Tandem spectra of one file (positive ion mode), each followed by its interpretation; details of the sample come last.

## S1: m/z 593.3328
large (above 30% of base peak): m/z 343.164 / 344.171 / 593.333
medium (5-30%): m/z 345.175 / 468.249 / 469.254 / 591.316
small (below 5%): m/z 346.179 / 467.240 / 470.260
Likely formula C33H44N4O6 ([M+H]+, ion C33H45N4O6+). Confidence 0.88. Eluted at 248 s.
Ranked candidates for C33H44N4O6 [M+H]+: CCC1=C(C)C(=O)NC1CC1=NC(=Cc2[nH]c(CC3NC(=O)C(CC)C3C)c(C)c2CCC(=O)O)C(CCC(=O)O)=C1C (in silico) 12%; CCC=C(C)C(Cc1[nH]c(C=C2N=C(CC3NC(=O)C(C)=C3CC)C(C)=C2CCC(=O)O)c(CCC(=O)O)c1C)NC=O 4%; none of these 84%
Annotated peaks: m/z 593.333 C33H45N4O6+ precursor; m/z 469.254 C28H37O6+ (C5H8N4 lost); m/z 468.249 C31H34NO3+ (C2H11N3O3 lost); m/z 344.171 C22H22N3O+

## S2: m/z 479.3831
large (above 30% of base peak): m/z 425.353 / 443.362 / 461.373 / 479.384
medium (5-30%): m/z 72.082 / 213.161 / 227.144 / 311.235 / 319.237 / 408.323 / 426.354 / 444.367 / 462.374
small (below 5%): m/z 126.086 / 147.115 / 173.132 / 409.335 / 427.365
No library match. No confident formula. Small ions: 147.115 C11H15+. Eluted at 261 s.

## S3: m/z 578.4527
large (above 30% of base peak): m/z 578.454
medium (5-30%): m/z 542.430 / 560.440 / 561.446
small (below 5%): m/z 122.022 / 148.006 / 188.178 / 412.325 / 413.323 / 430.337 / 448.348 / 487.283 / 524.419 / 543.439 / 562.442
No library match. No confident formula. Losses from the precursor: H2O to 560.440, 2 H2O to 542.430, 3 H2O to 524.419. Eluted at 263 s.

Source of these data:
Organism or sample type: Mus musculus
Instrument: maXis
Preparation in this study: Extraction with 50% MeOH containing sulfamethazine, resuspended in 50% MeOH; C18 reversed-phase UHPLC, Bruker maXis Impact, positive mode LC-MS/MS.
Study design: Mice expressing Cre in ChAT or TH neurons were given DREADD stimulation or control injections, and fecal pellets (before and after injection) and cecal content were profiled by metabolomics. The design compares activated versus control mice, across time and gut site.
Sample metadata: time: pre-injection day 1; method: C18 UHPLC maXis positive; genotype: TH-Cre; latitude and longitude as deposited: 34.15 N, 118.14 W; extract: 50% methanol; treatment: control (no stimulation); material: fecal pellet
Data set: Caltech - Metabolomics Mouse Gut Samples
Keywords: mouse, fecal, cecum
MassIVE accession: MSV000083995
